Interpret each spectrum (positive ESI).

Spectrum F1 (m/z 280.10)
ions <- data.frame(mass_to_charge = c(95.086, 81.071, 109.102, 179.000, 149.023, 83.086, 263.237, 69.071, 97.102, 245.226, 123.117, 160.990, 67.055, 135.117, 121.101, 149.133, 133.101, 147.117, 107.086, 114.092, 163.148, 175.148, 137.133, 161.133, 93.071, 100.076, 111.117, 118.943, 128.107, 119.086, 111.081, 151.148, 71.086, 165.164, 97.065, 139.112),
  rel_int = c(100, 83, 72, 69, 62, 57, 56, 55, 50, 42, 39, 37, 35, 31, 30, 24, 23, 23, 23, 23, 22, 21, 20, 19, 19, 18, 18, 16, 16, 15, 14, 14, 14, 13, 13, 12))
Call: Low-mass fragments fit 161.133 C12H17+, 149.133 C11H17+, 147.117 C11H15+, 137.133 C10H17+, 135.117 C10H15+, 128.107 C7H14NO+, 123.117 C9H15+, 121.101 C9H13+, 119.086 C9H11+, 114.092 C6H12NO+, 111.117 C8H15+, 111.081 C7H11O+, 109.102 C8H13+, 107.086 C8H11+, 100.076 C5H10NO+, 97.102 C7H13+, 97.065 C6H9O+, 95.086 C7H11+, 93.071 C7H9+, 83.086 C6H11+, 81.071 C6H9+, 71.086 C5H11+, 69.071 C5H9+, 67.055 C5H7+. No formula scored well. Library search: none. tR 1940 s.

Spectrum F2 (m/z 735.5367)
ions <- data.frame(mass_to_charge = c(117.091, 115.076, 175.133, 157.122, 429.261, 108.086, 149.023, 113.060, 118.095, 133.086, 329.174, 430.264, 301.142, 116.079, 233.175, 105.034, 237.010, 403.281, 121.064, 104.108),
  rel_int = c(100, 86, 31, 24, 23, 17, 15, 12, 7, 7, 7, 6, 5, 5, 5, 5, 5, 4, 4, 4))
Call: Low-mass fragments fit 117.091 C6H13O2+, 115.076 C6H11O2+, 113.060 C6H9O2+. No formula scored well. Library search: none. tR 1945 s.

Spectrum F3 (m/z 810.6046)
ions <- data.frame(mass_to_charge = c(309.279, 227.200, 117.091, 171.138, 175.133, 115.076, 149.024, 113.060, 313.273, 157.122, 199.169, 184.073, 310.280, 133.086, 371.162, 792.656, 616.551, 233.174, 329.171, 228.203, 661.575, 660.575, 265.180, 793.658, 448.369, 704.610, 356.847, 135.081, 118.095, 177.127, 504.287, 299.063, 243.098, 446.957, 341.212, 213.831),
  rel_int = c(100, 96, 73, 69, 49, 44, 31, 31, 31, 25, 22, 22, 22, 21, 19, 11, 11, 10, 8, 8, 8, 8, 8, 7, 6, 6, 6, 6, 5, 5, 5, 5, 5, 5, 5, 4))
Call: Low-mass fragments fit 135.081 C9H11O+, 117.091 C6H13O2+, 115.076 C6H11O2+, 113.060 C6H9O2+. No formula scored well. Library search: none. tR 1945 s.

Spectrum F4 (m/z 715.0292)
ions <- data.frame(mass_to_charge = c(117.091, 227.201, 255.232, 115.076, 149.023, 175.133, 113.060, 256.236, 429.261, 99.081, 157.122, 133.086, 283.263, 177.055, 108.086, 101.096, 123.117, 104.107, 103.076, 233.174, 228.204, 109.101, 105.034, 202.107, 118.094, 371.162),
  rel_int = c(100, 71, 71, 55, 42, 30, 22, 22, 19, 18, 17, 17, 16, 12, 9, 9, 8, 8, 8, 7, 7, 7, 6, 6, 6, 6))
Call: Low-mass fragments fit 123.117 C9H15+, 117.091 C6H13O2+, 115.076 C6H11O2+, 113.060 C6H9O2+, 109.101 C8H13+, 104.107 C5H14NO+, 103.076 C5H11O2+, 101.096 C6H13O+, 99.081 C6H11O+. No formula scored well. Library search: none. tR 1948 s.

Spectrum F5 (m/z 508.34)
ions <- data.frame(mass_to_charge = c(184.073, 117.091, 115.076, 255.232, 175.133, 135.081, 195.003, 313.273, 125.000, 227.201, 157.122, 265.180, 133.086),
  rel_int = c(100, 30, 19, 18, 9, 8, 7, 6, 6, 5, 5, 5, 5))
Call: Low-mass fragments fit 135.081 C9H11O+, 117.091 C6H13O2+, 115.076 C6H11O2+. No formula scored well. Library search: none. tR 1938 s.

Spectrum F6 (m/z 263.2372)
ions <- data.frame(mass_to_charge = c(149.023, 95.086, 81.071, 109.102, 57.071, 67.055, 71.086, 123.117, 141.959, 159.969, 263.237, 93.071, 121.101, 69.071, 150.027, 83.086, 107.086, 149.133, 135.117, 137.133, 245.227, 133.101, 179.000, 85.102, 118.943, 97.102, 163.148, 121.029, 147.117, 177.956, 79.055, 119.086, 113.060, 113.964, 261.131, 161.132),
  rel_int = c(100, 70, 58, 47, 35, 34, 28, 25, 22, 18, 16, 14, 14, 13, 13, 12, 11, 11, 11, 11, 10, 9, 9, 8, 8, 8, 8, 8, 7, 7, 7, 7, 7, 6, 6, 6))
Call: Low-mass fragments fit 149.133 C11H17+, 137.133 C10H17+, 135.117 C10H15+, 123.117 C9H15+, 121.101 C9H13+, 119.086 C9H11+, 109.102 C8H13+, 107.086 C8H11+, 97.102 C7H13+, 95.086 C7H11+, 93.071 C7H9+, 85.102 C6H13+, 83.086 C6H11+, 81.071 C6H9+, 79.055 C6H7+, 71.086 C5H11+, 69.071 C5H9+, 67.055 C5H7+. No formula scored well. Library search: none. tR 1944 s.

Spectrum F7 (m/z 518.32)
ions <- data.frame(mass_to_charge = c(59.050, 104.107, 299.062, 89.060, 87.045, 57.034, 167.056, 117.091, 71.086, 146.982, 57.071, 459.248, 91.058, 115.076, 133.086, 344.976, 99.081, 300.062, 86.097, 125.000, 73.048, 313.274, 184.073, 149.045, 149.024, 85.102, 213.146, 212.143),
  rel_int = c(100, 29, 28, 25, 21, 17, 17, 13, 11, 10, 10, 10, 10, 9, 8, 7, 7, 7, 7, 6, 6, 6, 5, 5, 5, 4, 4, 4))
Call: Low-mass fragments fit 117.091 C6H13O2+, 115.076 C6H11O2+, 104.107 C5H14NO+, 99.081 C6H11O+, 89.060 C4H9O2+, 87.045 C4H7O2+, 86.097 C5H12N+, 71.086 C5H11+, 59.050 C3H7O+. Possible markers: 104.107 (choline), 89.060 (polyethylene glycol unit). No formula scored well. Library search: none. tR 1944 s.

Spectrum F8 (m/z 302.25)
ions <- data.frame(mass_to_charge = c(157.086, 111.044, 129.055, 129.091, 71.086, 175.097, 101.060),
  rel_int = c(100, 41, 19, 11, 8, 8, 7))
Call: Low-mass fragments fit 101.060 C5H9O2+, 71.086 C5H11+. No formula scored well. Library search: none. tR 1940 s.

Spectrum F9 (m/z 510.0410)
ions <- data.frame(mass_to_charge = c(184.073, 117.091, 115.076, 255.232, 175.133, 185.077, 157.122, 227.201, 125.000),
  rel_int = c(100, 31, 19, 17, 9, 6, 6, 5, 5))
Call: Low-mass fragments fit 117.091 C6H13O2+, 115.076 C6H11O2+. No formula scored well. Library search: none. tR 1939 s.

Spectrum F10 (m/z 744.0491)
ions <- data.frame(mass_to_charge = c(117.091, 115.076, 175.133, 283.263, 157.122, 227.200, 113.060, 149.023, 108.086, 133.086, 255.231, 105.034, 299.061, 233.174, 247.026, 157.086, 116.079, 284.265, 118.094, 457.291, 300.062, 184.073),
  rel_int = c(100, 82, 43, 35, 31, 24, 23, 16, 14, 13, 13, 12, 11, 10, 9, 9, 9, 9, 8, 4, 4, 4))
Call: Low-mass fragments fit 117.091 C6H13O2+, 115.076 C6H11O2+, 113.060 C6H9O2+. No formula scored well. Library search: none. tR 1939 s.

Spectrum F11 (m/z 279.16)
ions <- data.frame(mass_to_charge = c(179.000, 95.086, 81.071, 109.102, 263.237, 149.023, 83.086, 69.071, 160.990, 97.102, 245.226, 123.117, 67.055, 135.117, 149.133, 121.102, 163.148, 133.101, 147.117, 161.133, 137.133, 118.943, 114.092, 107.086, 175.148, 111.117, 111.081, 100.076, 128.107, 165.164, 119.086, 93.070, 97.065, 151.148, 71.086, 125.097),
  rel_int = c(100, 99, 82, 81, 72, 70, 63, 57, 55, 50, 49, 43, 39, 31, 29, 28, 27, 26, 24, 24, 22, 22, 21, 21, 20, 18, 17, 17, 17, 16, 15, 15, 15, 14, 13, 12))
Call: Low-mass fragments fit 163.148 C12H19+, 151.148 C11H19+, 149.133 C11H17+, 147.117 C11H15+, 137.133 C10H17+, 135.117 C10H15+, 128.107 C7H14NO+, 125.097 C8H13O+, 123.117 C9H15+, 121.102 C9H13+, 119.086 C9H11+, 114.092 C6H12NO+, 111.117 C8H15+, 111.081 C7H11O+, 109.102 C8H13+, 107.086 C8H11+, 100.076 C5H10NO+, 97.102 C7H13+, 97.065 C6H9O+, 95.086 C7H11+, 93.070 C7H9+, 83.086 C6H11+, 81.071 C6H9+, 71.086 C5H11+, 69.071 C5H9+, 67.055 C5H7+. No formula scored well. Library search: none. tR 1946 s.

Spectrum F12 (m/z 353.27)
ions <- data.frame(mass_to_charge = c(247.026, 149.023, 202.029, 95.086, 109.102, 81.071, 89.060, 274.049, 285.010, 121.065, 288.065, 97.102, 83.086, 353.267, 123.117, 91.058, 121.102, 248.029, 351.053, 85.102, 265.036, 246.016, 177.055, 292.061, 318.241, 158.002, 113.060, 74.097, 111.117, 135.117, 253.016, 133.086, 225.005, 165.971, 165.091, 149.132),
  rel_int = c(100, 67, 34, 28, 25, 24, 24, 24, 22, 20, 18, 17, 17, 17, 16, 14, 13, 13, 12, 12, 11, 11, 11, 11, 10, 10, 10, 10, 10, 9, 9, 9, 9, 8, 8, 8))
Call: Low-mass fragments fit 135.117 C10H15+, 123.117 C9H15+, 121.102 C9H13+, 121.065 C8H9O+, 113.060 C6H9O2+, 111.117 C8H15+, 109.102 C8H13+, 97.102 C7H13+, 95.086 C7H11+, 89.060 C4H9O2+, 85.102 C6H13+, 83.086 C6H11+, 81.071 C6H9+, 74.097 C4H12N+. Possible markers: 89.060 (polyethylene glycol unit). No formula scored well. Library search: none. tR 1941 s.

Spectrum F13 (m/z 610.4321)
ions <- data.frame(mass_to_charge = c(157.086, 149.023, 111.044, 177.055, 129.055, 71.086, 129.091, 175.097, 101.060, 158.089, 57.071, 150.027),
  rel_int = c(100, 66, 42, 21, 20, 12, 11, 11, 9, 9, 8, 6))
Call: Low-mass fragments fit 129.091 C7H13O2+, 129.055 C6H9O3+, 111.044 C6H7O2+, 101.060 C5H9O2+, 71.086 C5H11+. No formula scored well. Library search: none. tR 1941 s.

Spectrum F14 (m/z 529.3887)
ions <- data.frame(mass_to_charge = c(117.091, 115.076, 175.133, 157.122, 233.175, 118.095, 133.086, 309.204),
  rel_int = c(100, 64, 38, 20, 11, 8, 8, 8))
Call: Low-mass fragments fit 117.091 C6H13O2+, 115.076 C6H11O2+. No formula scored well. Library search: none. tR 1947 s.

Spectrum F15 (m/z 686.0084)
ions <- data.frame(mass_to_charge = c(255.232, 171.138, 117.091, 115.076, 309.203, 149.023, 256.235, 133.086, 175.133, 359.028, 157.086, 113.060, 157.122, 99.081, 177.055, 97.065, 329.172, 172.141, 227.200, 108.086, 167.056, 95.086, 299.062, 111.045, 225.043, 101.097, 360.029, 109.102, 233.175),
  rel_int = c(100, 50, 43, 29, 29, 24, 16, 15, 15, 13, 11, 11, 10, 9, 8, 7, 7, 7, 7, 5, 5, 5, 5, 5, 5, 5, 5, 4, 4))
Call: Low-mass fragments fit 117.091 C6H13O2+, 115.076 C6H11O2+, 113.060 C6H9O2+, 99.081 C6H11O+, 97.065 C6H9O+. No formula scored well. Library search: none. tR 1944 s.

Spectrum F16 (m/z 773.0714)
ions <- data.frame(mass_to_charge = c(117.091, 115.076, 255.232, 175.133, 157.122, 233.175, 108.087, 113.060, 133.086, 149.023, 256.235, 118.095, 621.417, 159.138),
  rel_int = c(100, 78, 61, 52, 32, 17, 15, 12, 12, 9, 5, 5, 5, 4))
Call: Low-mass fragments fit 117.091 C6H13O2+, 115.076 C6H11O2+, 113.060 C6H9O2+. No formula scored well. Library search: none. tR 1943 s.

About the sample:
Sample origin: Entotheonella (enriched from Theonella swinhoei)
Mass spectrometer: Q Exactive
Data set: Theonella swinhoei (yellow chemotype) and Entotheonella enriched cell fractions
